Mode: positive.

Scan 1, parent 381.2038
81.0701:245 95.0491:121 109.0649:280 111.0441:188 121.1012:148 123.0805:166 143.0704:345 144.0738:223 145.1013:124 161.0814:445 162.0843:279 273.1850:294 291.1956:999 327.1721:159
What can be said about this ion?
Precursor loses 3 H2O to 327.1721. Low-mass fragments fit 161.0814 C7H13O4+, 145.1013 C11H13+, 143.0704 C7H11O3+, 123.0805 C8H11O+, 121.1012 C9H13+, 111.0441 C6H7O2+, 109.0649 C7H9O+, 95.0491 C6H7O+, 81.0701 C6H9+. Formula candidates: C22H30NaO4+ 0.10. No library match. Retention time: 6.8 min.

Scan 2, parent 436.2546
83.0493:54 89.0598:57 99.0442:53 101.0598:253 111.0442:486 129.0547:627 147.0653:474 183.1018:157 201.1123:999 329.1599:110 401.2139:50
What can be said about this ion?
Tentatively (AA-BD)2 linear, O=C(O)CCCCC(=O)OCCCCOC(=O)CCCCC(=O)OCCCCO (C20H34O9, [M+NH4]+). Retention time: 6.9 min.
Annotated peaks: m/z 201.1123 C10H17O4+; m/z 183.1018 C10H15O3+; m/z 111.0442 C6H7O2+; m/z 101.0598 C5H9O2+; m/z 99.0442 C5H7O2+; m/z 89.0598 C4H9O2+; m/z 83.0493 C5H7O+
Ranked candidates for C20H34O9 [M+NH4]+: 0.62 (AA-BD)2 linear, O=C(O)CCCCC(=O)OCCCCOC(=O)CCCCC(=O)OCCCCO; 0.38 other

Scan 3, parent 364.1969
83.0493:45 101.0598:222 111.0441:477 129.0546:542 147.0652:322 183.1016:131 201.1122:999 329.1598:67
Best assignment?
[M+NH4]+ of C16H26O8; a weak lead is 6-[4-(5-carboxypentanoyloxy)butoxy]-6-oxohexanoic acid, O=C(O)CCCCC(=O)OCCCCOC(=O)CCCCC(=O)O or something close to it. Likely class: Carboxylic acids and derivatives. Retention time: 6.9 min.
Annotated peaks: m/z 329.1598 C16H25O7+ loss of H2O + NH3; m/z 201.1122 C10H17O4+; m/z 183.1016 C10H15O3+; m/z 111.0441 C6H7O2+; m/z 101.0598 C5H9O2+; m/z 83.0493 C5H7O+
Ranked candidates for C16H26O8 [M+NH4]+: 0.41 6-[4-(5-carboxypentanoyloxy)butoxy]-6-oxohexanoic acid, O=C(O)CCCCC(=O)OCCCCOC(=O)CCCCC(=O)O; 0.15 6-[3-(5-carboxypentanoyloxy)butoxy]-6-oxohexanoic acid, CC(CCOC(=O)CCCCC(=O)O)OC(=O)CCCCC(=O)O; 0.44 other

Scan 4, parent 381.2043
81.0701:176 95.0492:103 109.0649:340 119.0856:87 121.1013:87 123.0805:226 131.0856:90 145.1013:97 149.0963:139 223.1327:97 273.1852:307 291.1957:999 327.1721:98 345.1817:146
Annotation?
Best ion formula, uncertain: C22H30NaO4+. This ion alone may not settle the call. Retention time: 6.9 min.
Annotated peaks: m/z 291.1957 C18H27O3+ loss of C4H3NaO; m/z 273.1852 C18H25O2+; m/z 223.1327 C13H19O3+; m/z 149.0963 C10H13O+; m/z 145.1013 C11H13+; m/z 131.0856 C10H11+; m/z 123.0805 C8H11O+; m/z 121.1013 C9H13+; m/z 119.0856 C9H11+; m/z 109.0649 C7H9O+; m/z 95.0492 C6H7O+; m/z 81.0701 C6H9+

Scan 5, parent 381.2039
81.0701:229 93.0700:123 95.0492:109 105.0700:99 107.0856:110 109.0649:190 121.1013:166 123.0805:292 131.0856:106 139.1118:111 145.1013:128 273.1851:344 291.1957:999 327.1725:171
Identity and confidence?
Best ion formula, uncertain: C22H30NaO4+. This ion alone may not settle the call. Retention time: 7.0 min.
Annotated peaks: m/z 291.1957 C18H27O3+ loss of C4H3NaO; m/z 273.1851 C18H25O2+; m/z 145.1013 C11H13+; m/z 139.1118 C9H15O+; m/z 131.0856 C10H11+; m/z 123.0805 C8H11O+; m/z 121.1013 C9H13+; m/z 109.0649 C7H9O+; m/z 107.0856 C8H11+; m/z 105.0700 C8H9+; m/z 95.0492 C6H7O+; m/z 93.0700 C7H9+; m/z 81.0701 C6H9+

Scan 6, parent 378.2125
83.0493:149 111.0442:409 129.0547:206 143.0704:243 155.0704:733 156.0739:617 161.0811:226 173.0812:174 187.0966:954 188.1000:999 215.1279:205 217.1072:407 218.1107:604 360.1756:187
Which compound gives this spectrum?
Best ion formula, uncertain: C17H32NO8+. Retention time: 7.0 min.
Annotated peaks: m/z 217.1072 C10H17O5+; m/z 215.1279 C11H19O4+; m/z 187.0966 C9H15O4+; m/z 173.0812 C8H13O4+; m/z 161.0811 C7H13O4+; m/z 155.0704 C8H11O3+; m/z 143.0704 C7H11O3+; m/z 111.0442 C6H7O2+; m/z 83.0493 C5H7O+

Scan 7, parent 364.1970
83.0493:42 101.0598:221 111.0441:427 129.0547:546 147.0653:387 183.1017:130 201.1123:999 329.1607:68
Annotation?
[M+NH4]+ of C16H26O8; a weak lead is 6-[4-(5-carboxypentanoyloxy)butoxy]-6-oxohexanoic acid, O=C(O)CCCCC(=O)OCCCCOC(=O)CCCCC(=O)O or something close to it. Likely class: Carboxylic acids and derivatives. Retention time: 7.1 min.
Annotated peaks: m/z 329.1607 C16H25O7+ loss of H2O + NH3; m/z 201.1123 C10H17O4+; m/z 183.1017 C10H15O3+; m/z 111.0441 C6H7O2+; m/z 101.0598 C5H9O2+; m/z 83.0493 C5H7O+
Ranked candidates for C16H26O8 [M+NH4]+: 0.41 6-[4-(5-carboxypentanoyloxy)butoxy]-6-oxohexanoic acid, O=C(O)CCCCC(=O)OCCCCOC(=O)CCCCC(=O)O; 0.15 6-[3-(5-carboxypentanoyloxy)butoxy]-6-oxohexanoic acid, CC(CCOC(=O)CCCCC(=O)O)OC(=O)CCCCC(=O)O; 0.44 other

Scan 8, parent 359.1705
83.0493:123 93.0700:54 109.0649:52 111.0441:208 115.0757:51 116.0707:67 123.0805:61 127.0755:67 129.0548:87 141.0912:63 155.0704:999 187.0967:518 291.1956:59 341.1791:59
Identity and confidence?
Best ion formula, uncertain: C17H27O8+. Retention time: 7.1 min.
Annotated peaks: m/z 187.0967 C9H15O4+; m/z 155.0704 C8H11O3+; m/z 141.0912 C8H13O2+; m/z 127.0755 C7H11O2+; m/z 123.0805 C8H11O+; m/z 115.0757 C6H11O2+; m/z 111.0441 C6H7O2+; m/z 109.0649 C7H9O+; m/z 93.0700 C7H9+; m/z 83.0493 C5H7O+

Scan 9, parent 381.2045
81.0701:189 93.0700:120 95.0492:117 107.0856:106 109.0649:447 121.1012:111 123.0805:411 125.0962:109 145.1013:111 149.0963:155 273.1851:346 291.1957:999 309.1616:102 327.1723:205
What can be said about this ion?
Best ion formula, uncertain: C22H30NaO4+. This ion alone may not settle the call. Retention time: 7.1 min.
Annotated peaks: m/z 291.1957 C18H27O3+ loss of C4H3NaO; m/z 273.1851 C18H25O2+; m/z 149.0963 C10H13O+; m/z 145.1013 C11H13+; m/z 125.0962 C8H13O+; m/z 123.0805 C8H11O+; m/z 121.1012 C9H13+; m/z 109.0649 C7H9O+; m/z 107.0856 C8H11+; m/z 95.0492 C6H7O+; m/z 93.0700 C7H9+; m/z 81.0701 C6H9+

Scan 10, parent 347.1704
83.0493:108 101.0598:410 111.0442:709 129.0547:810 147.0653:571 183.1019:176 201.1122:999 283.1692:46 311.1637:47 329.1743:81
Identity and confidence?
Ion C16H27O8+, likely [M+H]+ of C16H26O8; structure open. Retention time: 7.2 min.
Annotated peaks: m/z 201.1122 C10H17O4+; m/z 183.1019 C10H15O3+; m/z 111.0442 C6H7O2+; m/z 101.0598 C5H9O2+; m/z 83.0493 C5H7O+
Ranked candidates for C16H26O8 [M+H]+: 0.41 6-[4-(5-carboxypentanoyloxy)butoxy]-6-oxohexanoic acid, O=C(O)CCCCC(=O)OCCCCOC(=O)CCCCC(=O)O; 0.15 6-[3-(5-carboxypentanoyloxy)butoxy]-6-oxohexanoic acid, CC(CCOC(=O)CCCCC(=O)O)OC(=O)CCCCC(=O)O; 0.05 CC(COC(=O)CCCCC(=O)O)COC(=O)CCCCC(=O)O; 0.39 other

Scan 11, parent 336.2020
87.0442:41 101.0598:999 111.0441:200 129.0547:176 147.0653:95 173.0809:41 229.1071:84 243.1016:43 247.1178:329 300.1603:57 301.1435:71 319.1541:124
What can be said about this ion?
Ion C15H30NO7+, likely [M+NH4]+ of C15H26O7; structure open. Retention time: 7.2 min.
Annotated peaks: m/z 247.1178 C11H19O6+ loss of C4H11NO; m/z 173.0809 C8H13O4+; m/z 111.0441 C6H7O2+; m/z 101.0598 C5H9O2+; m/z 87.0442 C4H7O2+
Ranked candidates for C15H26O7 [M+NH4]+: 0.20 5-[6-(4-hydroxybutoxy)-6-oxohexanoyl]oxypentanoic acid, O=C(O)CCCCOC(=O)CCCCC(=O)OCCCCO; 0.80 other

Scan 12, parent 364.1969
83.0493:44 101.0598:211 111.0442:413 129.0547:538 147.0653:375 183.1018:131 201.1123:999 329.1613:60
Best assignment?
[M+NH4]+ of C16H26O8; a weak lead is 6-[4-(5-carboxypentanoyloxy)butoxy]-6-oxohexanoic acid, O=C(O)CCCCC(=O)OCCCCOC(=O)CCCCC(=O)O or something close to it. Likely class: Carboxylic acids and derivatives. Retention time: 7.2 min.
Annotated peaks: m/z 201.1123 C10H17O4+; m/z 183.1018 C10H15O3+; m/z 111.0442 C6H7O2+; m/z 101.0598 C5H9O2+; m/z 83.0493 C5H7O+
Ranked candidates for C16H26O8 [M+NH4]+: 0.41 6-[4-(5-carboxypentanoyloxy)butoxy]-6-oxohexanoic acid, O=C(O)CCCCC(=O)OCCCCOC(=O)CCCCC(=O)O; 0.15 6-[3-(5-carboxypentanoyloxy)butoxy]-6-oxohexanoic acid, CC(CCOC(=O)CCCCC(=O)O)OC(=O)CCCCC(=O)O; 0.44 other

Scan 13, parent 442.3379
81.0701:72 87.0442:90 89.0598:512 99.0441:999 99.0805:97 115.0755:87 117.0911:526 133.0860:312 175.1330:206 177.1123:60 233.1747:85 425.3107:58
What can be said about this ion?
[M+NH4]+ of C21H44O8; a weak lead is PPG (7), CC(O)COC(C)COC(C)COC(C)COC(C)COC(C)COC(C)CO or something close to it. Retention time: 7.2 min.
Annotated peaks: m/z 425.3107 C21H45O8+ loss of NH3; m/z 233.1747 C12H25O4+; m/z 177.1123 C8H17O4+; m/z 175.1330 C9H19O3+; m/z 133.0860 C6H13O3+; m/z 117.0911 C6H13O2+; m/z 115.0755 C6H11O2+; m/z 99.0805 C6H11O+; m/z 99.0441 C5H7O2+; m/z 89.0598 C4H9O2+; m/z 87.0442 C4H7O2+; m/z 81.0701 C6H9+

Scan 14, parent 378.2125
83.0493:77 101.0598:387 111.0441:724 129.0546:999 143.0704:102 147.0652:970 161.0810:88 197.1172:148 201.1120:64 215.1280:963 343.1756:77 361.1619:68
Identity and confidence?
Ion C17H32NO8+, likely [M+NH4]+ of C17H28O8; structure open. Likely class: Carboxylic acids and derivatives. Retention time: 7.2 min.
Annotated peaks: m/z 343.1756 C17H27O7+ loss of H2O + NH3; m/z 215.1280 C11H19O4+; m/z 201.1120 C10H17O4+; m/z 197.1172 C11H17O3+; m/z 161.0810 C7H13O4+; m/z 143.0704 C7H11O3+; m/z 111.0441 C6H7O2+; m/z 101.0598 C5H9O2+; m/z 83.0493 C5H7O+
Ranked candidates for C17H28O8 [M+NH4]+: 0.30 CC(C)(COC(=O)CCCCC(=O)O)COC(=O)CCCCC(=O)O; 0.10 6-[5-(5-carboxypentanoyloxy)pentoxy]-6-oxohexanoic acid, O=C(O)CCCCC(=O)OCCCCCOC(=O)CCCCC(=O)O; 0.07 6-[3-(5-carboxypentanoyloxy)pentoxy]-6-oxohexanoic acid, CCC(CCOC(=O)CCCCC(=O)O)OC(=O)CCCCC(=O)O; 0.04 6-[4-(5-carboxypentanoyloxy)pentoxy]-6-oxohexanoic acid, CC(CCCOC(=O)CCCCC(=O)O)OC(=O)CCCCC(=O)O; 0.49 other

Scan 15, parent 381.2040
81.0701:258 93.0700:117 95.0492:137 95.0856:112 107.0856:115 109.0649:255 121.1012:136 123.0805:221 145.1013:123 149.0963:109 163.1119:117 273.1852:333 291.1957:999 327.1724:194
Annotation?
Precursor loses 3 H2O to 327.1724. Low-mass fragments fit 163.1119 C11H15O+, 149.0963 C10H13O+, 145.1013 C11H13+, 123.0805 C8H11O+, 121.1012 C9H13+, 109.0649 C7H9O+, 107.0856 C8H11+, 95.0856 C7H11+, 95.0492 C6H7O+, 93.0700 C7H9+, 81.0701 C6H9+. Formula candidates: C22H30NaO4+ 0.10. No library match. Retention time: 7.2 min.

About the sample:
Source given for the study: environmental samples
Instrument: Q Exactive
Study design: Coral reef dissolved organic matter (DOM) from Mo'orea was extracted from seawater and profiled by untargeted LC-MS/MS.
Sample metadata: material: seawater DOM (PPL extract); setting: coral reef, Mo'orea; method: Q Exactive LC-MS/MS, PPL extract
Dataset: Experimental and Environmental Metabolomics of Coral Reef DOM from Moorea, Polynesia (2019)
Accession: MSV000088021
